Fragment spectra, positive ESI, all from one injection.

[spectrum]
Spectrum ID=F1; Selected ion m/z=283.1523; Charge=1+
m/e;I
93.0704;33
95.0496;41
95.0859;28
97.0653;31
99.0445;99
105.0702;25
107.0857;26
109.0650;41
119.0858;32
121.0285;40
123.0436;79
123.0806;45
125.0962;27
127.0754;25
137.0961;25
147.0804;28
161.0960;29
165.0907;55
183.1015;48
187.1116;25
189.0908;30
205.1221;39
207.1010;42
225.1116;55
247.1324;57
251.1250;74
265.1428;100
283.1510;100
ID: Neutral losses: H2O to 265.1428, 2 H2O to 247.1324, C6H10O4 to 137.0961. By mass alone: 137.0961 C9H13O+, 127.0754 C7H11O2+, 119.0858 C9H11+, 109.0650 C7H9O+, 107.0857 C8H11+, 105.0702 C8H9+, 99.0445 C5H7O2+, 97.0653 C6H9O+, 95.0859 C7H11+, 93.0704 C7H9+. Elutes at 147 s.

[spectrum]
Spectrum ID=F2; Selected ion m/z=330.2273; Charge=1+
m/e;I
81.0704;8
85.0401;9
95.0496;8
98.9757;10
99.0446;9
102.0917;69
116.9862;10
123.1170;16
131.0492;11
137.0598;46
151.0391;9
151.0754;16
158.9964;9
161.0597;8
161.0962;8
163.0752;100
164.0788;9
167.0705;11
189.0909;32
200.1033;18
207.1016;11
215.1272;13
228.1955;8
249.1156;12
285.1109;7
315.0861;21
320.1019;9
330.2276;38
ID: Ion C17H32NO5+, likely [M+H]+ of C17H31NO5; structure open. A better scan would help confirm this. Estimated probability 0.84. Elutes at 138 s.
Peak assignments: m/z 81.0704 C6H9+; m/z 95.0496 C6H7O+; m/z 99.0446 C5H7O2+; m/z 102.0917 C5H12NO+; m/z 123.1170 C9H15+; m/z 131.0492 C9H7O+; m/z 137.0598 C8H9O2+; m/z 151.0391 C8H7O3+; m/z 151.0754 C9H11O2+; m/z 161.0597 C10H9O2+; m/z 161.0962 C11H13O+; m/z 163.0752 C10H11O2+; m/z 167.0705 C9H11O3+; m/z 215.1272 C11H19O4+; m/z 228.1955 C13H26NO2+; m/z 330.2276 C17H32NO5+ precursor
Chance of each structure for C17H31NO5 [M+H]+: CCOC(=O)CCC(=O)OC1CC(C)(C)N(CCO)C(C)(C)C1 (in silico) (16%); CCOC(=O)CCC(=O)OC(C)N1C(C)(C)CC(O)CC1(C)C (3%); none of these (81%)

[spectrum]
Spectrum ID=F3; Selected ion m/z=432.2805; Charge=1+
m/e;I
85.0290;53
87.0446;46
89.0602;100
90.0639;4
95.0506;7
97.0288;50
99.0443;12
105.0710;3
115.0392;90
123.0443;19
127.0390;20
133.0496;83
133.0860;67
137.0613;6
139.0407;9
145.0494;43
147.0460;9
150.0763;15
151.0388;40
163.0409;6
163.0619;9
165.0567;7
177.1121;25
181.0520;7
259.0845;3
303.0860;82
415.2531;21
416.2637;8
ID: Tentatively Nonaethylene glycol, OCCOCCOCCOCCOCCOCCOCCOCCOCCO (C18H38O10, [M+NH4]+). Estimated probability 0.68. Elutes at 135 s.
Peak assignments: m/z 85.0290 C4H5O2+; m/z 87.0446 C4H7O2+; m/z 89.0602 C4H9O2+; m/z 97.0288 C5H5O2+; m/z 99.0443 C5H7O2+; m/z 115.0392 C5H7O3+; m/z 123.0443 C7H7O2+; m/z 127.0390 C6H7O3+; m/z 133.0496 C5H9O4+; m/z 133.0860 C6H13O3+; m/z 145.0494 C6H9O4+; m/z 150.0763 C5H12NO4+; m/z 151.0388 C8H7O3+; m/z 177.1121 C8H17O4+; m/z 415.2531 C18H39O10+ loss of NH3
Chance of each structure for C18H38O10 [M+NH4]+: Nonaethylene glycol, OCCOCCOCCOCCOCCOCCOCCOCCOCCO (68%); none of these (32%)

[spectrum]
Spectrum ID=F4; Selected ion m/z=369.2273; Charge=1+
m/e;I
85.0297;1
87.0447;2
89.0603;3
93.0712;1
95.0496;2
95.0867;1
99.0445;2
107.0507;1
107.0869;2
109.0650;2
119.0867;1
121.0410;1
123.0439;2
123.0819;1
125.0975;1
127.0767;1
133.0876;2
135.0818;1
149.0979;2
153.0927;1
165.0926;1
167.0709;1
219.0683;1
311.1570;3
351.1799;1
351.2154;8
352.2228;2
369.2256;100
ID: Ion formula probably C20H33O6+. The call may need more than this one scan. Elutes at 132 s.

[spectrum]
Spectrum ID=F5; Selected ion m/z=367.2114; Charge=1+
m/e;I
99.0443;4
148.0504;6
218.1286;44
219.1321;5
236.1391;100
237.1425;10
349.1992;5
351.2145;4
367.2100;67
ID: Ion formula probably C20H31O6+. A better scan would help confirm this. Elutes at 149 s.

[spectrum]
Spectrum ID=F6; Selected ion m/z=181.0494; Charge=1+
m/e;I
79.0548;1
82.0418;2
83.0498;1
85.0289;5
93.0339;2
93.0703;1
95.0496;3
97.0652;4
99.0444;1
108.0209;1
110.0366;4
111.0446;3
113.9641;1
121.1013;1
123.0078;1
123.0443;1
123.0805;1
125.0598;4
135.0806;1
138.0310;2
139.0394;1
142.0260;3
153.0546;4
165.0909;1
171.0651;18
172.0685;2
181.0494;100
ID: Tentatively Syringic acid, COc1cc(C(=O)O)cc(OC)c1O (C9H10O5, [M+H-H2O]+). Estimated probability 0.54. Elutes at 153 s.
Peak assignments: m/z 85.0289 C4H5O2+ loss of C5H4O2; m/z 93.0339 C6H5O+ loss of C3H4O3; m/z 95.0496 C6H7O+ loss of C3H2O3; m/z 97.0652 C6H9O+ loss of C3O3; m/z 99.0444 C5H7O2+ loss of C4H2O2; m/z 110.0366 C6H6O2+•; m/z 111.0446 C6H7O2+ loss of C3H2O2; m/z 123.0443 C7H7O2+ loss of C2H2O2; m/z 125.0598 C7H9O2+ loss of C2O2; m/z 138.0310 C7H6O3+•; m/z 142.0260 C6H6O4+•; m/z 153.0546 C8H9O3+ loss of CO; m/z 181.0494 C9H9O4+ precursor
Chance of each structure for C9H10O5 [M+H-H2O]+: Syringic acid, COc1cc(C(=O)O)cc(OC)c1O (54%); 3-Hydroxy-4,5-dimethoxybenzoic acid, COc1cc(C(=O)O)cc(O)c1OC (5%); none of these (41%)

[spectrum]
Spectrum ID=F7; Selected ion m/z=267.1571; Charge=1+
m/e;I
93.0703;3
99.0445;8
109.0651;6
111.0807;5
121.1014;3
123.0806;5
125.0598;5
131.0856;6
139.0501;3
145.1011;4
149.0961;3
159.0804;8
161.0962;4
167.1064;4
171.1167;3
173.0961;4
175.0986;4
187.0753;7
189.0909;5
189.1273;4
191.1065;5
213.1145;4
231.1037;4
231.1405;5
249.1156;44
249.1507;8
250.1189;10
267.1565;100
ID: Ion formula probably C13H24NaO4+. A better scan would help confirm this. Elutes at 138 s.

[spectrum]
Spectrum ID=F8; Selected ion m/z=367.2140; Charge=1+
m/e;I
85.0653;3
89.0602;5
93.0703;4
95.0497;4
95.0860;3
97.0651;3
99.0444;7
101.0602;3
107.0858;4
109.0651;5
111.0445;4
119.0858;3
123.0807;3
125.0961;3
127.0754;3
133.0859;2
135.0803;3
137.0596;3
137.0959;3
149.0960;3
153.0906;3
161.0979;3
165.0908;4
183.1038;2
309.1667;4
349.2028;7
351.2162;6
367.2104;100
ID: Ion formula probably C20H31O6+. Estimated probability 0.74. Elutes at 156 s.
Peak assignments: m/z 85.0653 C5H9O+; m/z 89.0602 C4H9O2+; m/z 93.0703 C7H9+; m/z 95.0497 C6H7O+; m/z 95.0860 C7H11+; m/z 97.0651 C6H9O+; m/z 99.0444 C5H7O2+; m/z 101.0602 C5H9O2+; m/z 107.0858 C8H11+; m/z 109.0651 C7H9O+; m/z 111.0445 C6H7O2+; m/z 119.0858 C9H11+; m/z 127.0754 C7H11O2+; m/z 133.0859 C6H13O3+; m/z 137.0596 C8H9O2+; m/z 137.0959 C9H13O+; m/z 149.0960 C10H13O+; m/z 153.0906 C9H13O2+; m/z 165.0908 C10H13O2+; m/z 367.2104 C20H31O6+ precursor

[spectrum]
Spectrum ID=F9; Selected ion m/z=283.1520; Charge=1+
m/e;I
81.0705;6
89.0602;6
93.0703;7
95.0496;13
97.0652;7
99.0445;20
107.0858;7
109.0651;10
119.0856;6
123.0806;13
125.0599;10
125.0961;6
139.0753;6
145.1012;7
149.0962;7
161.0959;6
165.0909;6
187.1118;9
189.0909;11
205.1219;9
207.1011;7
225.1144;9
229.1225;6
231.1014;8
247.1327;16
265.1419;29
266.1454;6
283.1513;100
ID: Ion formula probably C13H24NaO5+. A better scan would help confirm this. Estimated probability 0.77. Elutes at 134 s.
Peak assignments: m/z 81.0705 C6H9+; m/z 89.0602 C4H9O2+; m/z 93.0703 C7H9+; m/z 95.0496 C6H7O+; m/z 97.0652 C6H9O+; m/z 99.0445 C5H7O2+; m/z 107.0858 C8H11+; m/z 109.0651 C7H9O+; m/z 119.0856 C9H11+; m/z 125.0599 C7H9O2+; m/z 139.0753 C8H11O2+; m/z 145.1012 C11H13+; m/z 149.0962 C10H13O+; m/z 161.0959 C11H13O+; m/z 165.0909 C10H13O2+; m/z 187.1118 C13H15O+ loss of H9NaO4; m/z 205.1219 C13H17O2+ loss of H7NaO3; m/z 265.1419 C13H22NaO4+ loss of H2O; m/z 283.1513 C13H24NaO5+ precursor

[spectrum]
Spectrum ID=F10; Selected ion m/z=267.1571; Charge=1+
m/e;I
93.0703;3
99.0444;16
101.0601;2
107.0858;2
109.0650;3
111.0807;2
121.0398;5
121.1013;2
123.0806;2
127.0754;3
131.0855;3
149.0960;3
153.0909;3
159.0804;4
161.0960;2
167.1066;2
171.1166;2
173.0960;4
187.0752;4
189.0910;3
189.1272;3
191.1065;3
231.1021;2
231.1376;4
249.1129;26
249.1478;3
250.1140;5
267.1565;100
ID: Neutral losses: H2O to 249.1478, 2 H2O to 231.1376. By mass alone: 149.0960 C10H13O+, 127.0754 C7H11O2+, 111.0807 C7H11O+, 101.0601 C5H9O2+, 99.0444 C5H7O2+. Elutes at 152 s.

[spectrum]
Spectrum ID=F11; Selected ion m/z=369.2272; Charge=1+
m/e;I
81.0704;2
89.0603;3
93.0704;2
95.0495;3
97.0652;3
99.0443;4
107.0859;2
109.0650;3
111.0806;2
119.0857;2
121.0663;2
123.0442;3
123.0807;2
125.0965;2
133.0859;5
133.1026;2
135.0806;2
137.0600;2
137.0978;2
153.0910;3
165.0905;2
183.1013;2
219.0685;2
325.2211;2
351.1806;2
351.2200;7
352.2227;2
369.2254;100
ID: By mass alone: 137.0600 C8H9O2+, 133.0859 C6H13O3+, 123.0442 C7H7O2+, 119.0857 C9H11+, 111.0806 C7H11O+, 109.0650 C7H9O+, 107.0859 C8H11+, 99.0443 C5H7O2+, 97.0652 C6H9O+, 95.0495 C6H7O+, 93.0704 C7H9+, 89.0603 C4H9O2+, 81.0704 C6H9+. Elutes at 146 s.

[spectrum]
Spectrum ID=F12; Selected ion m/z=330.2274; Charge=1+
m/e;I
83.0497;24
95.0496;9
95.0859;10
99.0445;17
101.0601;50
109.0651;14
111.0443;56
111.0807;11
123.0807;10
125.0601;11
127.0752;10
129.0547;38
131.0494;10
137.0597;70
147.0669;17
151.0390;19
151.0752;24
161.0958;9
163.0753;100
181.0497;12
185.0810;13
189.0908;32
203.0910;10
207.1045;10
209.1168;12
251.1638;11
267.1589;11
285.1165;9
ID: Ion C17H32NO5+, likely [M+NH4]+ of C17H28O5; structure open. A better scan would help confirm this. Estimated probability 0.71. Elutes at 156 s.
Peak assignments: m/z 83.0497 C5H7O+; m/z 95.0496 C6H7O+; m/z 95.0859 C7H11+; m/z 99.0445 C5H7O2+; m/z 101.0601 C5H9O2+; m/z 109.0651 C7H9O+; m/z 111.0443 C6H7O2+; m/z 111.0807 C7H11O+; m/z 125.0601 C7H9O2+; m/z 127.0752 C7H11O2+; m/z 129.0547 C6H9O3+; m/z 131.0494 C9H7O+; m/z 137.0597 C8H9O2+; m/z 151.0390 C8H7O3+; m/z 151.0752 C9H11O2+; m/z 161.0958 C11H13O+; m/z 163.0753 C10H11O2+; m/z 181.0497 C9H9O4+; m/z 185.0810 C9H13O4+; m/z 203.0910 C9H15O5+; m/z 251.1638 C15H23O3+ loss of C2H9NO2; m/z 267.1589 C15H23O4+ loss of C2H9NO

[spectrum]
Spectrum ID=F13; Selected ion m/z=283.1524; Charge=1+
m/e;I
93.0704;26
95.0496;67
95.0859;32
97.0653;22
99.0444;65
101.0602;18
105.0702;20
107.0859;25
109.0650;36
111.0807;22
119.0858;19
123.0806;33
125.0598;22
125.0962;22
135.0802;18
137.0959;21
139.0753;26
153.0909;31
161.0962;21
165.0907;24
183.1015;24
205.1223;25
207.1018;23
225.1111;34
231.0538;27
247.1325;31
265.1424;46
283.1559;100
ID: Ion C15H23O5+, likely [M+H]+ of C15H22O5; structure open. Estimated probability 0.75. Elutes at 142 s.
Peak assignments: m/z 93.0704 C7H9+; m/z 95.0496 C6H7O+; m/z 95.0859 C7H11+; m/z 97.0653 C6H9O+; m/z 99.0444 C5H7O2+; m/z 101.0602 C5H9O2+; m/z 105.0702 C8H9+; m/z 107.0859 C8H11+; m/z 109.0650 C7H9O+; m/z 111.0807 C7H11O+; m/z 119.0858 C9H11+; m/z 125.0598 C7H9O2+; m/z 137.0959 C9H13O+; m/z 139.0753 C8H11O2+; m/z 153.0909 C9H13O2+; m/z 161.0962 C11H13O+; m/z 165.0907 C10H13O2+; m/z 183.1015 C10H15O3+; m/z 205.1223 C13H17O2+ loss of C2H6O3; m/z 207.1018 C12H15O3+ loss of C3H8O2; m/z 247.1325 C15H19O3+ loss of 2 H2O; m/z 283.1559 C15H23O5+ precursor
Chance of each structure for C15H22O5 [M+H]+: artemisinin, CC1CCC2C(C)C(=O)OC3OC4(C)CCC1C32OO4 (28%); CCC1C(=O)OC2OC3(C)CCC4CCCC1C42OO3 (7%); CC1COC2OC3(C)CCC4C(C)C(=O)CC1C24OO3 (6%); CC1CCC2CC(=O)OC3(C)OC4(C)CCC1C23OO4 (6%); CC12CC3OC4CCC(=O)OC4CC3OC1CCCO2 (5%); none of these (48%)

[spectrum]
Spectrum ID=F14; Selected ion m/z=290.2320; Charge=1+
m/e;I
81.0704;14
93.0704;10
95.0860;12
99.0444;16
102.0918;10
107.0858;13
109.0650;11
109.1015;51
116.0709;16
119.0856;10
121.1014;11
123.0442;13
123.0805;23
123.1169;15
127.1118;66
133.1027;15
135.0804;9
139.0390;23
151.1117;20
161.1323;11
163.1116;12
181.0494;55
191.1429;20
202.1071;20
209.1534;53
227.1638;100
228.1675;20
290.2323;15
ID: Ion C15H32NO4+, likely [M+NH4]+ of C15H28O4; structure open. Estimated probability 0.84. Elutes at 152 s.
Peak assignments: m/z 81.0704 C6H9+; m/z 93.0704 C7H9+; m/z 95.0860 C7H11+; m/z 99.0444 C5H7O2+; m/z 107.0858 C8H11+; m/z 109.0650 C7H9O+; m/z 109.1015 C8H13+; m/z 119.0856 C9H11+; m/z 121.1014 C9H13+; m/z 123.0442 C7H7O2+; m/z 123.1169 C9H15+; m/z 127.1118 C8H15O+; m/z 151.1117 C10H15O+; m/z 161.1323 C12H17+; m/z 191.1429 C13H19O+ loss of C2H13NO3; m/z 209.1534 C13H21O2+ loss of C2H11NO2; m/z 227.1638 C13H23O3+ loss of C2H9NO; m/z 290.2323 C15H32NO4+ precursor

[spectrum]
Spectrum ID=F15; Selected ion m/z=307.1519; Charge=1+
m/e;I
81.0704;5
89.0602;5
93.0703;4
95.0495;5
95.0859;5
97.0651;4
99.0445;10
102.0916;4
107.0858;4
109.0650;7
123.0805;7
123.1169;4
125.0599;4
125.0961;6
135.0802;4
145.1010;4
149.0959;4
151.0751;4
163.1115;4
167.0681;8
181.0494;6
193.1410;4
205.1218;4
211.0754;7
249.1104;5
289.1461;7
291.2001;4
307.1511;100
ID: Ion C15H24NaO5+, likely [M+Na]+ of C15H24O5; structure open. Estimated probability 0.85. Elutes at 149 s.
Peak assignments: m/z 81.0704 C6H9+; m/z 89.0602 C4H9O2+; m/z 93.0703 C7H9+; m/z 95.0495 C6H7O+; m/z 95.0859 C7H11+; m/z 97.0651 C6H9O+; m/z 99.0445 C5H7O2+; m/z 107.0858 C8H11+; m/z 109.0650 C7H9O+; m/z 123.1169 C9H15+; m/z 125.0599 C7H9O2+; m/z 145.1010 C11H13+; m/z 149.0959 C10H13O+; m/z 151.0751 C9H11O2+; m/z 163.1115 C11H15O+; m/z 167.0681 C7H12NaO3+; m/z 181.0494 C9H9O4+; m/z 205.1218 C13H17O2+; m/z 249.1104 C12H18NaO4+ loss of C3H6O; m/z 307.1511 C15H24NaO5+ precursor

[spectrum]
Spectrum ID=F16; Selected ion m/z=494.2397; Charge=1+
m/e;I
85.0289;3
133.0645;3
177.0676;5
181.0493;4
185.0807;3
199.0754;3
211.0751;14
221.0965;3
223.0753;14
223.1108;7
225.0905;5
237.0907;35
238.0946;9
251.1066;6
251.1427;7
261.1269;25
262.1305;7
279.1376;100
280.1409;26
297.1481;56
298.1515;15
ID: Ion formula C25H36NO9+; adduct and structure open. Estimated probability 1.00. Elutes at 150 s.
Peak assignments: m/z 181.0493 C9H9O4+; m/z 211.0751 C14H11O2+; m/z 223.0753 C15H11O2+; m/z 225.0905 C15H13O2+; m/z 237.0907 C16H13O2+; m/z 251.1066 C17H15O2+; m/z 251.1427 C18H19O+; m/z 261.1269 C19H17O+; m/z 297.1481 C19H21O3+

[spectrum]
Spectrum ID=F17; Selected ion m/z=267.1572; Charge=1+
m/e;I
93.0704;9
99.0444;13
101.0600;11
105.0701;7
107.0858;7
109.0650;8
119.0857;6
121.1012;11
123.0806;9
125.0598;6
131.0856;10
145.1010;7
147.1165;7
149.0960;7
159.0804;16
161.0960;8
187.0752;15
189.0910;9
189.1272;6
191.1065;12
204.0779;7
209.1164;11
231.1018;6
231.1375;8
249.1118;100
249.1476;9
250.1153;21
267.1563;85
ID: Ion formula probably C13H24NaO4+. A better scan would help confirm this. Elutes at 144 s.

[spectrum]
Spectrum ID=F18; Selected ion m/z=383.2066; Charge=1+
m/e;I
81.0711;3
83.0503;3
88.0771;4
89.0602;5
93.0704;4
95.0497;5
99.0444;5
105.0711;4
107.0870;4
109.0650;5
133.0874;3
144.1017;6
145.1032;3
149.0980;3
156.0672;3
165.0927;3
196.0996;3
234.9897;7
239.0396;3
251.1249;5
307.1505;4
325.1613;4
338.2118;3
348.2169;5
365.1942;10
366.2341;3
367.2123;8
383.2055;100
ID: By mass alone: 144.1017 C7H14NO2+, 109.0650 C7H9O+, 99.0444 C5H7O2+, 95.0497 C6H7O+, 93.0704 C7H9+, 89.0602 C4H9O2+. Elutes at 135 s.

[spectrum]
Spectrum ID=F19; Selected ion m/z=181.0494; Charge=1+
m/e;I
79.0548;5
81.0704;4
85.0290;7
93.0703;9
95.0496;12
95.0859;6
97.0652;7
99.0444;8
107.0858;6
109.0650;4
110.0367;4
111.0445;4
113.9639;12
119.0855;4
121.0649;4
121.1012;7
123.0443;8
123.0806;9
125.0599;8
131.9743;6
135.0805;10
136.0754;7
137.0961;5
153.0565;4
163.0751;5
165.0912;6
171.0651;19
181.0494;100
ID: Ion formula C9H9O4+; adduct and structure open. Elutes at 147 s.

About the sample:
Source given for the study: environmental samples
Acquired on: Q Exactive
Preparation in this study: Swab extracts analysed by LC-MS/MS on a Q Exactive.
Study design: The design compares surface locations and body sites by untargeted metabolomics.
Material: car surface swab
Title: MS Human habitat Group 3
